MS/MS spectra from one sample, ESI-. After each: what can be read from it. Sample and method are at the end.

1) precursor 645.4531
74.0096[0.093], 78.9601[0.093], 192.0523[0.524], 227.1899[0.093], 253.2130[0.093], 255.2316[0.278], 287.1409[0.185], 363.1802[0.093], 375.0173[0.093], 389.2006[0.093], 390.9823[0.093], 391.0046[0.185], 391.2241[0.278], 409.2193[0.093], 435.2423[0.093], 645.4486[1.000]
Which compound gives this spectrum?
Ion formula probably C35H66O8P-. A better scan would help confirm this. Elutes at 124 s.

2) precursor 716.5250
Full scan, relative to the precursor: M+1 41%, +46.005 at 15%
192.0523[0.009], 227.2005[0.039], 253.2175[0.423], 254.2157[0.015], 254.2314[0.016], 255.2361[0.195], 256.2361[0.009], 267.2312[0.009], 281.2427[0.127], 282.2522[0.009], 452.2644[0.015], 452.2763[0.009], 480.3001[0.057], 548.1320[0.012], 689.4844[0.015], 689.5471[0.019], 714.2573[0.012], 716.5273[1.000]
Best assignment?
C39H75NO8P-; most likely C39H76NO8P as [M-H]-. No structure assigned. Elutes at 124 s.
Structure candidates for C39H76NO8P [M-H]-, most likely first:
- CCCCCCC=CCCCCCCCC(=O)OCC(COP(=O)(O)OCCN(C)C)OC(=O)CCCCCCCCCCCCCCC 0.10
- CCCCCCC=CCCCCCCCCCC(=O)OC(COC(=O)CCCCCCCCCCCCC)COP(=O)(O)OCCN(C)C 0.05
- not listed 0.85
Assigned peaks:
- m/z 716.5273 precursor
- m/z 253.2175 C16H29O2-
- m/z 227.2005 C14H27O2-

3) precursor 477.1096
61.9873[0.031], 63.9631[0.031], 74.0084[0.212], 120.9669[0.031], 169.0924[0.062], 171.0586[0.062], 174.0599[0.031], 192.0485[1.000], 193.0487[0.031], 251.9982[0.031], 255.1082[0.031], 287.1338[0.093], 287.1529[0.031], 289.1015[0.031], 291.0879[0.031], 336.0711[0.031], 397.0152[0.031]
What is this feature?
Candidate ion formulas, none certain: C23H20F3N2O4S- (score 0.55, explains 81%). Top candidate: [M-H]- of C23H21F3N2O4S. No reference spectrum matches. Elutes at 128 s.

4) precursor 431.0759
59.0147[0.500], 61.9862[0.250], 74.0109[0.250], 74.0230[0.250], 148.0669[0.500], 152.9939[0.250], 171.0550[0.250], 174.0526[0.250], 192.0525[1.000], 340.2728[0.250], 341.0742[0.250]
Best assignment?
Small ions: 59.0147 C2H3O2-. Candidate ion formulas, none certain: C16H19N2O10S- (score 0.40, explains 69%). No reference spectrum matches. The spectrum may be mixed. Elutes at 129 s.

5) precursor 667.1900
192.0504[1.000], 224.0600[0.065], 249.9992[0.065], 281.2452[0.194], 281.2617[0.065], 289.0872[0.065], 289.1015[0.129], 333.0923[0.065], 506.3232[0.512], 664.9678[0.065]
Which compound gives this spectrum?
Ion formula C32H35N4O8S2-; adduct and structure open. A better scan would help confirm this. The spectrum may be mixed. Elutes at 133 s.
Structure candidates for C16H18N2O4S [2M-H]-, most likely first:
- Penicillin G, CC1(C)SC2C(NC(=O)Cc3ccccc3)C(=O)N2C1C(=O)O 0.30
- benzylpenillic acid, CC1(C)SC2C(C(=O)O)N=C(Cc3ccccc3)N2C1C(=O)O 0.03
- not listed 0.67
Assigned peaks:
- m/z 224.0600 C7H14NO5S-
- m/z 192.0504 C6H10NO6-

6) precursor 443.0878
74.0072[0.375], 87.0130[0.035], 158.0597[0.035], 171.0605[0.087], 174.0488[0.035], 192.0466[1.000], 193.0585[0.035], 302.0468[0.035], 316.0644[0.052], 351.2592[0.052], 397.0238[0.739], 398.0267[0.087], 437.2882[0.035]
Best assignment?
Candidate ion formulas, none certain: C16H19N4O9S- (score 0.11, explains 81%). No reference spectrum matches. Elutes at 134 s.

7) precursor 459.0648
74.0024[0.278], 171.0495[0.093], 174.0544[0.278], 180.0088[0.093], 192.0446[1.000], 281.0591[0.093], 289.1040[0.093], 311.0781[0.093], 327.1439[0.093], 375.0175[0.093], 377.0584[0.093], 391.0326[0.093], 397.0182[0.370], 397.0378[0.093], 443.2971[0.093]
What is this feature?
Candidate ion formulas, none certain: C16H19N4O8S2- (score 0.13, explains 90%). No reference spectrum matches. The spectrum may be mixed. Elutes at 134 s.

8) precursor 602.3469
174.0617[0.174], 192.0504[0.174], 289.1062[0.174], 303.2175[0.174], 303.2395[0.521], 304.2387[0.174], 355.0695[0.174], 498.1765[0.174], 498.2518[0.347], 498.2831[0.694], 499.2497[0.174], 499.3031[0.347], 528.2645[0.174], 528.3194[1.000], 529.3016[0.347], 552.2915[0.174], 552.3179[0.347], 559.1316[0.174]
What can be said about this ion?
Ion formula probably C28H54NNaO9P-. Another ion of the same compound would help confirm this. The spectrum may be mixed. Elutes at 137 s.
Assigned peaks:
- m/z 303.2175 C16H31O5-
- m/z 192.0504 C6H10NO6-

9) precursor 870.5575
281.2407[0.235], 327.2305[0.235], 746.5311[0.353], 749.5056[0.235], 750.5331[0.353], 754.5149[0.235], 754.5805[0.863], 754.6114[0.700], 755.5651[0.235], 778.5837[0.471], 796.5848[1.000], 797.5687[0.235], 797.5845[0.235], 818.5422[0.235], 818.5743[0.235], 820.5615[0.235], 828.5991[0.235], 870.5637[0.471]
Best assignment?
Ion formula probably C48H82NNaO9P-. Another ion of the same compound would help confirm this. Elutes at 139 s.

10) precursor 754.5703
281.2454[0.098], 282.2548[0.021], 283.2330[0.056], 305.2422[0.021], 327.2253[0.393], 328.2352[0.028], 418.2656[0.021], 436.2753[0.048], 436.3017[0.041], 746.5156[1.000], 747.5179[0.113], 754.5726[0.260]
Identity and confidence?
Ion formula probably C43H81NO7P-. A better scan would help confirm this. Some main peaks are unassigned, so the spectrum may be mixed. Elutes at 141 s.

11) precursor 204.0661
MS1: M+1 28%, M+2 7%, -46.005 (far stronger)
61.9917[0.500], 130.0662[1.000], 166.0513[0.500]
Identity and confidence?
Ion formula probably C11H10NO3-. Elutes at 146 s.
Assigned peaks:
- m/z 166.0513 C8H8NO3- (loss of C3H2)
- m/z 130.0662 C9H8N- (loss of C2H2O3)

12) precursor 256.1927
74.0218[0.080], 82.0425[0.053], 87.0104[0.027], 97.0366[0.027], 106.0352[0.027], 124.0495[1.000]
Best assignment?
Ion formula probably C14H26NO3-. A better scan would help confirm this. Some main peaks are unassigned, so the spectrum may be mixed. The spectrum may be mixed. Elutes at 146 s.

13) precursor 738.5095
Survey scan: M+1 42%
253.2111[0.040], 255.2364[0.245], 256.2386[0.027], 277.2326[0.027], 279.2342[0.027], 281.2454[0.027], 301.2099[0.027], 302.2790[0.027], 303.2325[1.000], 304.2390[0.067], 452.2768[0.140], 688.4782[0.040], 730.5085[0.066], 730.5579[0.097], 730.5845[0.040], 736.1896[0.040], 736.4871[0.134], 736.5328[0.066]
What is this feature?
Likely the lipid PE 36:4 (C41H74NO8P, [M-H]-). Elutes at 146 s.
Assigned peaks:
- m/z 452.2768 C21H43NO7P-
- m/z 303.2325 C20H31O2-

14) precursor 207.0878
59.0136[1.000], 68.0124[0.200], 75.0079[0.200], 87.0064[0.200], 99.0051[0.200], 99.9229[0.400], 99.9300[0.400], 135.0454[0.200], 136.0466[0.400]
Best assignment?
Small ions: 75.0079 C2H3O3-, 59.0136 C2H3O2-. No confident formula. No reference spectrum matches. The spectrum may be mixed. Elutes at 146 s.

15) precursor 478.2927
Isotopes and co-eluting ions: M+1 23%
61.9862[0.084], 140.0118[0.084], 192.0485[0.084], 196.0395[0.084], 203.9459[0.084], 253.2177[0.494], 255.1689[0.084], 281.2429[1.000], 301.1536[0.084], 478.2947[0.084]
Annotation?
Ion formula C23H45NO7P-; adduct and structure open. A better scan would help confirm this. Elutes at 147 s.

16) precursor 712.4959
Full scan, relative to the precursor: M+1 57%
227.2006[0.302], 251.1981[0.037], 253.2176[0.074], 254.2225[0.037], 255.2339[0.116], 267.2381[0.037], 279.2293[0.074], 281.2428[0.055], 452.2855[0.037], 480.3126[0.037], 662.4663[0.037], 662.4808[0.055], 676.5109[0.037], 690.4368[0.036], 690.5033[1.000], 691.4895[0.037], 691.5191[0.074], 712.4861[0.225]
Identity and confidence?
Ion formula C39H71NO8P-; adduct and structure open. A better scan would help confirm this. Some main peaks are unassigned, so the spectrum may be mixed. Elutes at 149 s.

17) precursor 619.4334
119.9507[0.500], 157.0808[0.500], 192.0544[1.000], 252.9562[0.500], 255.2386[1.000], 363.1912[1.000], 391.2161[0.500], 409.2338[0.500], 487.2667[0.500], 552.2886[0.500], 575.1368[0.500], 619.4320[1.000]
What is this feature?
Tentatively the lipid PA 30:0 (C33H65O8P, [M-H]-). The spectrum may be mixed. Elutes at 149 s.

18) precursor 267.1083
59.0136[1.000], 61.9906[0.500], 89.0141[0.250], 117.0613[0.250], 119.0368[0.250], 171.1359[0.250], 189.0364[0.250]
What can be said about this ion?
Ion formula probably C10H19O8-. Some main peaks are unassigned, so the spectrum may be mixed. Elutes at 150 s.

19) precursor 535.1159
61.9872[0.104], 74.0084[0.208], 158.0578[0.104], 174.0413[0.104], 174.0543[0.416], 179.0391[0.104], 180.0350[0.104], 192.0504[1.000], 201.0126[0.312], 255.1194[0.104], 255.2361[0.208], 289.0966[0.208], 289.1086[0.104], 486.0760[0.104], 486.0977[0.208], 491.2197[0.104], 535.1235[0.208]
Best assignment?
Candidate ion formulas, none certain: C19H27N4O10S2- (score 0.08, explains 82%). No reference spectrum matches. Elutes at 152 s.

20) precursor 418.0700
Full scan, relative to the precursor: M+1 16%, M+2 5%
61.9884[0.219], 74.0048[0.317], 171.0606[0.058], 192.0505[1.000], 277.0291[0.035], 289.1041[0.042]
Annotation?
Candidate ion formulas, none certain: C16H15F3N3O5S- (score 0.21, explains 100%). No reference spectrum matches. Elutes at 153 s.

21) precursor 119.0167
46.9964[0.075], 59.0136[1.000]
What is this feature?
C4H7O2S-; most likely C4H8O2S as [M-H]-. No structure assigned. The spectrum may be mixed. Elutes at 157 s.
Structure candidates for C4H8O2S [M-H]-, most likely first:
- 3-(Methylthio)propionic acid, CSCCC(=O)O 0.21
- 4-sulfanylbutanoic acid, O=C(O)CCCS 0.05
- not listed 0.74
Assigned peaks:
- m/z 59.0136 C2H3O2- (loss of C2H4S)
- m/z 46.9964 CH3S- (loss of C3H4O2)

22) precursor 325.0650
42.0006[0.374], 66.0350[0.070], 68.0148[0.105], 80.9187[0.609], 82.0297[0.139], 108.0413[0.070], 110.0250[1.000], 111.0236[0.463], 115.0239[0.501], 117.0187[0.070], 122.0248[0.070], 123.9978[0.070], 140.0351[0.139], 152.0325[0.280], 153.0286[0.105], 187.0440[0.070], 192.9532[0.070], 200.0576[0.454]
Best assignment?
Small ions: 140.0351 C6H6NO3-, 110.0250 C5H4NO2-, 82.0297 C4H4NO-, 68.0148 C3H2NO-, 66.0350 C4H4N-. No confident formula. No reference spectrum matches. Elutes at 158 s.

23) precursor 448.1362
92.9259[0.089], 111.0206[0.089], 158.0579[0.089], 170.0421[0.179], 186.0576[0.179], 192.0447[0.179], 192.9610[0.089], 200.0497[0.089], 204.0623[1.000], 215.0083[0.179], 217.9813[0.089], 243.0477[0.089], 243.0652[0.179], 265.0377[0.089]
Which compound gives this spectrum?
Candidate ion formulas, none certain: C20H22N3O9- (score 0.61, explains 87%). Top candidate: [M-H]- of C20H23N3O9. Assuming C20H22N3O9-: fragments: 243.0652 C14H11O4-, 243.0477 C5H11N2O9-, 204.0623 C6H10N3O5-, 192.9610 C4HO9-, 111.0206 C4H3N2O2-. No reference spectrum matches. Elutes at 159 s.

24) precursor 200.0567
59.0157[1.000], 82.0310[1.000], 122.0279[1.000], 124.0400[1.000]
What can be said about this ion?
Ion formula probably C8H10NO5-. Elutes at 159 s.

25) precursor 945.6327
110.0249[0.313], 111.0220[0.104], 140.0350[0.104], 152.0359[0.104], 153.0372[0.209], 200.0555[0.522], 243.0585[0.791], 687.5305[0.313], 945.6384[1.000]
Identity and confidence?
Small ions: 140.0350 C6H6NO3-, 110.0249 C5H4NO2-. No confident formula. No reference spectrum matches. The spectrum may be mixed. Elutes at 160 s.

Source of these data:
Sample origin: Homo sapiens
Acquired on: ABI Sciex 6600 TripleTOF
Sample: material: Cultured cells; genotype: circLARP2 knockout; strain: PLC/PRF/5 (PLC) hepatocellular carcinoma cell line; chromatography: HILIC; ACQUITY UPLC BEH Amide (100 x 2.1mm,1.7um)
Project: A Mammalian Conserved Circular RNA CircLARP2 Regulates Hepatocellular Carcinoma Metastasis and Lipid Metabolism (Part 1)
